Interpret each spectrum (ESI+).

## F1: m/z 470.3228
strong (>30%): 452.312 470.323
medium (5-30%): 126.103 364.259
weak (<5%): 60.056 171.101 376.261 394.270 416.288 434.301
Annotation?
Formula candidates: C24H44N3O6+ (score 0.42, explains 82%). Small ions: 126.103 C6H12N3+. Elutes at 5.2 min.

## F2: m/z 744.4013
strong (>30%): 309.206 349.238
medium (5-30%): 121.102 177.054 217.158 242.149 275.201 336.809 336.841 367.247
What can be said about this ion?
Small ions: 121.102 C9H13+. Elutes at 5.2 min.

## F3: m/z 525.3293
strong (>30%): 327.253 [C19H35O4+]
medium (5-30%): 97.102 [C7H13+] 217.195 [C16H25+] 235.206 [C16H27O+] 253.214 345.266
weak (<5%): 83.086 [C6H11+] 95.086 [C7H11+] 275.201 [C18H27O2+] 309.242
Best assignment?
Tentatively the lipid MGMG 16:0;O2 (C25H48O11, [M+H]+). (p = 0.73). Elutes at 5.3 min.

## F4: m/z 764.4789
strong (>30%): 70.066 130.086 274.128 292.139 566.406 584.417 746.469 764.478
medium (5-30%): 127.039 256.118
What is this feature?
Losses from the precursor: H2O to 746.469, C6H12O6 to 584.417. Small ions: 127.039 C6H7O3+, 70.066 C4H8N+. Possible markers: 70.066 (proline immonium). Elutes at 5.3 min.

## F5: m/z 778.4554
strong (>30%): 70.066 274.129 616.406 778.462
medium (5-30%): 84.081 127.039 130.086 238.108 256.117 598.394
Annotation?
Losses from the precursor: C6H10O5 to 616.406. Small ions: 130.086 C6H12NO2+, 127.039 C6H7O3+, 84.081 C5H10N+, 70.066 C4H8N+. Possible markers: 70.066 (proline immonium). Elutes at 5.4 min.

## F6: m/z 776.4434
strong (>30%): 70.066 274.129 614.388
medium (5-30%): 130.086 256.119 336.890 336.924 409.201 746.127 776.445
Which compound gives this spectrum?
Small ions: 130.086 C6H12NO2+, 70.066 C4H8N+. Possible markers: 70.066 (proline immonium). Elutes at 5.5 min.

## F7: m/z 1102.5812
strong (>30%): 306.118 [C12H20NO8+] 482.151 [C18H28NO14+] 1102.583 [precursor]
medium (5-30%): 97.029 [C5H5O2+] 102.055 162.076 [C6H12NO4+] 270.097 [C12H16NO6+] 288.107 464.141 [C18H26NO13+] 500.163 [C18H30NO15+]
Which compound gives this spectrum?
Best ion formula, uncertain: C54H88NO22+. This ion alone may not settle the call. (p = 0.89). Elutes at 5.5 min.

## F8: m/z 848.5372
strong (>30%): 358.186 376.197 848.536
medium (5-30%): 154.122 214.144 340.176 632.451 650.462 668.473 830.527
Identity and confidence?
Losses from the precursor: H2O to 830.527, C6H12O6 to 668.473. Elutes at 5.5 min.

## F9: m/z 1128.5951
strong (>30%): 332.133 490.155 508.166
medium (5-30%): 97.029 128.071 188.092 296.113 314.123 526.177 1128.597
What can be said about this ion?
Small ions: 128.071 C6H10NO2+, 97.029 C5H5O2+. Elutes at 5.6 min.

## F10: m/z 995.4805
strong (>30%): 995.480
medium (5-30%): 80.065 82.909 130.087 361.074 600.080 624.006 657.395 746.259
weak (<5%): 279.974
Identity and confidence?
Composition C48H76NaO20+; not identified further. Elutes at 5.7 min.

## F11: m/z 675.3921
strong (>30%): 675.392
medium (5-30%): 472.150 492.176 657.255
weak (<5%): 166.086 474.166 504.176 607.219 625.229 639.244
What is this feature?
Composition C32H60NaO13+; not identified further. This ion alone may not settle the call. Elutes at 5.7 min.

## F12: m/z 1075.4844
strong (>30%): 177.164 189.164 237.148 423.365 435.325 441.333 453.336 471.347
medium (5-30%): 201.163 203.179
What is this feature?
Unknown. Elutes at 5.8 min.

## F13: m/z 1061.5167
strong (>30%): 421.346 [C30H45O+] 439.357 [C30H47O2+]
medium (5-30%): 95.086 [C7H11+] 109.101 [C8H13+] 189.164 [C14H21+] 205.158 [C14H21O+] 215.180 [C16H23+] 249.061 [C9H13O8+] 403.335 [C30H43+] 457.367 [C30H49O3+]
Identity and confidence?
Likely formula C51H80O23 ([M+H]+, ion C51H81O23+). (p = 0.89). Elutes at 5.8 min.

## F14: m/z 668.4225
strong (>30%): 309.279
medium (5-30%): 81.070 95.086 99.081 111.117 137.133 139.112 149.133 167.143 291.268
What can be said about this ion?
Formula candidates: C32H62NO13+ (score 0.28, explains 93%). Small ions: 139.112 C9H15O+, 137.133 C10H17+, 111.117 C8H15+, 99.081 C6H11O+, 95.086 C7H11+, 81.070 C6H9+. Elutes at 5.8 min.

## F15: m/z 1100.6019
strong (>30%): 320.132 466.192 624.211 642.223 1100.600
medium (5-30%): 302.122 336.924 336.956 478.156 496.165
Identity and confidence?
Unassigned. Elutes at 5.9 min.

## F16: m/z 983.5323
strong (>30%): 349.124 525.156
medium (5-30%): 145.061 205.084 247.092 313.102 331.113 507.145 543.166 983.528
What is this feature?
Small ions: 145.061 C5H9N2O3+. Elutes at 6.2 min.

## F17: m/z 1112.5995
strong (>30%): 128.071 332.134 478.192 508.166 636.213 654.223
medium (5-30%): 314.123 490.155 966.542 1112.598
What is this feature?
Losses from the precursor: C6H10O4 to 966.542. Small ions: 128.071 C6H10NO2+. Elutes at 6.2 min.

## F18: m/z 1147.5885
strong (>30%): 205.070 [C8H13O6+] 423.362 [C30H47O+]
medium (5-30%): 85.029 [C4H5O2+] 127.039 [C6H7O3+] 145.050 [C6H9O4+] 187.060 [C8H11O5+] 203.179 [C15H23+] 217.195 [C16H25+] 405.351 [C30H45+] 441.372 [C30H49O2+]
What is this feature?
Best ion formula, uncertain: C56H91O24+. (p = 0.82). Elutes at 6.2 min.

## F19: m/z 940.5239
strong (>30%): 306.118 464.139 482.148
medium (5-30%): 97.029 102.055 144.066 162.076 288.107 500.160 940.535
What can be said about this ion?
Small ions: 144.066 C6H10NO3+, 102.055 C4H8NO2+, 97.029 C5H5O2+. Elutes at 6.2 min.

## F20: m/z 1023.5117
strong (>30%): 1023.512 [precursor]
medium (5-30%): 385.074 [C14H18NaO11+] 403.084 [C14H20NaO12+]
weak (<5%): 137.021 [C5H6NaO3+] 311.075 [C12H16NaO8+] 323.072 341.085 [C13H18NaO9+] 643.417 [C36H60NaO8+] 747.582 920.197
Which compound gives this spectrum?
Best ion formula, uncertain: C50H80NaO20+. (p = 0.80). Elutes at 6.3 min.

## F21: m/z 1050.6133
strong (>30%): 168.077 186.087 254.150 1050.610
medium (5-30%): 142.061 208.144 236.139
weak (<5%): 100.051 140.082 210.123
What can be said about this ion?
Small ions: 168.077 C7H10N3O2+, 142.061 C5H8N3O2+, 140.082 C6H10N3O+. Elutes at 6.3 min.

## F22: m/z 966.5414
strong (>30%): 314.123 [C14H20NO7+] 332.134 [C14H22NO8+] 490.155 [C20H28NO13+] 508.166 [C20H30NO14+]
medium (5-30%): 128.071 [C6H10NO2+] 188.092 [C8H14NO4+] 296.112 [C14H18NO6+] 526.177 966.542 [precursor]
weak (<5%): 948.524
Which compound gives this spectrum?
Best ion formula, uncertain: C50H80NO17+. (p = 0.51). Elutes at 6.4 min.

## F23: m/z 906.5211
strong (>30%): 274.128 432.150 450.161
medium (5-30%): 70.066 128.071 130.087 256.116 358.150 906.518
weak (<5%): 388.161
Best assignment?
Small ions: 130.087 C6H12NO2+, 128.071 C6H10NO2+, 70.066 C4H8N+. Elutes at 6.5 min.

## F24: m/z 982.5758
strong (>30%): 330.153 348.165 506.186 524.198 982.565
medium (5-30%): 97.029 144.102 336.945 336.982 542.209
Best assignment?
Small ions: 144.102 C7H14NO2+, 97.029 C5H5O2+. Elutes at 6.5 min.

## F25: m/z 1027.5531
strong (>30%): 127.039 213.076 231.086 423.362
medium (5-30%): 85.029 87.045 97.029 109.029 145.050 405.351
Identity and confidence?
Small ions: 127.039 C6H7O3+, 109.029 C6H5O2+, 97.029 C5H5O2+, 87.045 C4H7O2+, 85.029 C4H5O2+. Elutes at 6.5 min.

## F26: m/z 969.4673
strong (>30%): 105.019 [C3H5O4+] 127.039 [C6H7O3+] 145.049 [C6H9O4+] 423.362 [C30H47O+]
medium (5-30%): 85.029 [C4H5O2+] 97.029 [C5H5O2+] 203.179 [C15H23+] 217.195 [C16H25+] 231.050 [C9H11O7+] 405.351 [C30H45+]
Identity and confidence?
Best ion formula, uncertain: C48H73O20+. (p = 0.83). Elutes at 6.6 min.

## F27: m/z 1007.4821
strong (>30%): 447.074 [C15H20NaO14+] 1007.481 [precursor]
medium (5-30%): 271.042 [C9H12NaO8+] 341.085 [C13H18NaO9+] 355.063 [C13H16NaO10+] 385.075 [C14H18NaO11+] 403.082 [C23H15O7+] 429.065 [C15H18NaO13+] 931.461 963.491 [C48H76NaO18+]
Best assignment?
Best ion formula, uncertain: C49H76NaO20+. (p = 0.79). Elutes at 6.8 min.
Structure candidates for C49H76O20 [M+Na]+, most likely first: CC(C)=CC1CC(C)(O)C2C3CCC4C5(C)CCC(OC6OCC(O)C(OC7OC(CO)C(O)C(O)C7O)C6OC6OC(COC(=O)CC(=O)O)C(O)C6O)C(C)(C)C5CCC4(C)C34COC2(C4)O1 (0.10); CC1(C)CCC2(C(=O)O)CCC3(C)C(=CCC4C5(C)CCC(OC6OCC(O)C(OC7OCC(O)C(O)C7OC7OC(COC(=O)CC(=O)O)C(O)C(O)C7O)C6O)C(C)(CO)C5CCC43C)C2C1 (in silico) (0.04); none of these (0.86)

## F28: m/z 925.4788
strong (>30%): 187.060 [C8H11O5+] 205.071 [C8H13O6+] 423.362 [C30H47O+]
medium (5-30%): 85.029 [C4H5O2+] 109.029 [C6H5O2+] 127.039 [C6H7O3+] 145.050 [C6H9O4+] 177.163 [C13H21+] 203.180 [C15H23+] 405.351 [C30H45+]
What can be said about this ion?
Best ion formula, uncertain: C47H73O18+. (p = 0.89). Elutes at 6.8 min.

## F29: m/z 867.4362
strong (>30%): 85.029 [C4H5O2+] 97.029 [C5H5O2+] 105.019 [C3H5O4+] 127.039 [C6H7O3+] 145.050 [C6H9O4+] 231.050 [C9H11O7+] 231.174 [C16H23O+] 407.331 [C29H43O+] 425.341 [C29H45O2+]
medium (5-30%): 141.018 [C6H5O4+]
What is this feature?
Likely formula C44H66O17 ([M+H]+, ion C44H67O17+). (p = 0.83). Elutes at 6.9 min.

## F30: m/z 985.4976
strong (>30%): 231.050 [C9H11O7+] 423.362 [C30H47O+]
medium (5-30%): 127.039 [C6H7O3+] 145.049 [C6H9O4+] 159.029 [C6H7O5+] 201.164 [C15H21+] 203.179 [C15H23+] 217.195 [C16H25+] 249.060 [C9H13O8+] 405.352 [C30H45+]
Annotation?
Likely formula C49H76O20 ([M+H]+, ion C49H77O20+). (p = 0.80). Elutes at 7.0 min.

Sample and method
Organism or sample type: Galega officinalis
Acquired on: Orbitrap Fusion
Study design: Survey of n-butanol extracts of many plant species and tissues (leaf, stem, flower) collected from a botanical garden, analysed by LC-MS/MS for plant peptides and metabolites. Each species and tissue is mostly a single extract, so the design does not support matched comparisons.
Setting: botanical garden, adult live plants
Title: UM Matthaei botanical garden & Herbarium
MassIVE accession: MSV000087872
